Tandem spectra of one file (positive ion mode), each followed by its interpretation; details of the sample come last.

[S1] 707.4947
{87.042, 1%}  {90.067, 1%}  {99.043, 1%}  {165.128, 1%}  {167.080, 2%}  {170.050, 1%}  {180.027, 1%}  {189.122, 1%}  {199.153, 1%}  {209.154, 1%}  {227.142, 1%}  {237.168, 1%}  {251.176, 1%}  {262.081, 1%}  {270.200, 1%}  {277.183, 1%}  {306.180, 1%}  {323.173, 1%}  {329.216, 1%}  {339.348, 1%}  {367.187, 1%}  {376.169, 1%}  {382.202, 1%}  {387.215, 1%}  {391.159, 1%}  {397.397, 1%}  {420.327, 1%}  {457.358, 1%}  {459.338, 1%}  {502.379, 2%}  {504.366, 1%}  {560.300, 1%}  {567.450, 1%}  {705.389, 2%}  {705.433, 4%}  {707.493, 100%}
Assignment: Tentative composition C35H72NaO12+. Another ion of the same compound would help confirm this. RT = 6.9 min

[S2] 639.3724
{283.263, 17%} [C18H35O2+]  {284.266, 4%}  {311.295, 2%}  {559.417, 100%} [C29H60NaO8+ (SO3 lost)]  {560.421, 32%}  {561.427, 7%}  {581.257, 2%}  {637.309, 4%}
Assignment: Ion C29H60NaO11S+, likely [M+Na]+ of C29H60O11S; structure open. RT = 7.5 min.
Ranked candidates for C29H60O11S [M+Na]+: CCCCCCCCCCCCCCCOCCOCCOCCOCCOCCOCCOCCOS(=O)(=O)O (in silico): 0.14 | CCCCCCCCCCCCCCCCOCCOCCOCCOCCOCCOCC(O)COS(=O)(=O)O (in silico): 0.03 | something else: 0.83

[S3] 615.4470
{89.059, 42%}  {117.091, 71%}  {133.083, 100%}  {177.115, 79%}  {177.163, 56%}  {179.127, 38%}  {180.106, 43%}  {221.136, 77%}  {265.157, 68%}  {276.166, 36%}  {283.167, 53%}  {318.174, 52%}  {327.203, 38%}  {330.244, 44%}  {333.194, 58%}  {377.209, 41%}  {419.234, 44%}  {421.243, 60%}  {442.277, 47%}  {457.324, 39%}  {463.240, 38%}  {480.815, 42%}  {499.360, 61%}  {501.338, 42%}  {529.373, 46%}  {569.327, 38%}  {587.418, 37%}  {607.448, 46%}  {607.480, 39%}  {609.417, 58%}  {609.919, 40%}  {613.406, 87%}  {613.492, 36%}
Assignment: Tentative composition C34H63O9+. A better scan would help confirm this. Much of the strong signal is not assigned to this ion. RT = 8.3 min

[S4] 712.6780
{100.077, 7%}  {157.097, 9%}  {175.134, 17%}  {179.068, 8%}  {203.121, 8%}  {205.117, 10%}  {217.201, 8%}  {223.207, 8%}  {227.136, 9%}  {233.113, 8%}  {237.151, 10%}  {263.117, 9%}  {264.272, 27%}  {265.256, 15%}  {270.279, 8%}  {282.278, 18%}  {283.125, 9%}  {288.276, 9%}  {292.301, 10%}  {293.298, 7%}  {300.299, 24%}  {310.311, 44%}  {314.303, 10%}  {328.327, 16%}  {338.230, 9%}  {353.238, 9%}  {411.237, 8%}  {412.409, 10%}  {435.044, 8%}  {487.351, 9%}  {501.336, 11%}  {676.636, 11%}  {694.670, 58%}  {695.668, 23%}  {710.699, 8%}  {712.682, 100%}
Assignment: Probably Cer 44:0;O4, C44H89NO5, as [M+H]+. RT = 8.9 min

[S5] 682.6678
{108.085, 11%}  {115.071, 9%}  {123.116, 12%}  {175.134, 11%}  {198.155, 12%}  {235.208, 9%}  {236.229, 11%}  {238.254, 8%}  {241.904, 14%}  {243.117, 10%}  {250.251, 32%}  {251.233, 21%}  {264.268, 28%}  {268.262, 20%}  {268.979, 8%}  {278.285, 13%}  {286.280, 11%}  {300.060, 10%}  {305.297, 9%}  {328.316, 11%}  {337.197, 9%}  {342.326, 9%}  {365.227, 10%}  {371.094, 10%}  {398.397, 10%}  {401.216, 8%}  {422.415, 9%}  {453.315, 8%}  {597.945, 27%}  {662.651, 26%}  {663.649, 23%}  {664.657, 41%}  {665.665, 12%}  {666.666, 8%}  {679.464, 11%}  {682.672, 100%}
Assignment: A weak lead: Cer 43:0;O3, C43H87NO4, [M+H]+. RT = 9.6 min

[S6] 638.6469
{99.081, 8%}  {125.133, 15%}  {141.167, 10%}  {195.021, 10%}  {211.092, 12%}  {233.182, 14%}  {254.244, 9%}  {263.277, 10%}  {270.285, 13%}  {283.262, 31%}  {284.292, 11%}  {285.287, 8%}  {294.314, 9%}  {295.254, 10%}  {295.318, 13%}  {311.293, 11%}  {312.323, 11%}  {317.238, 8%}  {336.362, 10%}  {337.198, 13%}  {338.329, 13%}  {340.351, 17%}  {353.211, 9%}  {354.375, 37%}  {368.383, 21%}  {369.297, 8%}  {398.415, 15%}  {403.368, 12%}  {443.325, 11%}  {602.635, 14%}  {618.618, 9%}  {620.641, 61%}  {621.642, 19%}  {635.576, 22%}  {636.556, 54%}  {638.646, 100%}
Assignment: Tentative composition C41H84NO3+. A better scan would help confirm this. RT = 9.8 min

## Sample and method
Sample origin: Homo sapiens
MS platform: maXis
Preparation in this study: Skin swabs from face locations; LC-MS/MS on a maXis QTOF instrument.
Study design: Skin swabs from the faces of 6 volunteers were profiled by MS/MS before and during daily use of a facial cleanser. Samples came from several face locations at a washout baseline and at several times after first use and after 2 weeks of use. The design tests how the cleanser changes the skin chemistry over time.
Time: day 1, 0 hours after first use
Material: facial skin swab
Treatment: Colgate facial cleanser
Project: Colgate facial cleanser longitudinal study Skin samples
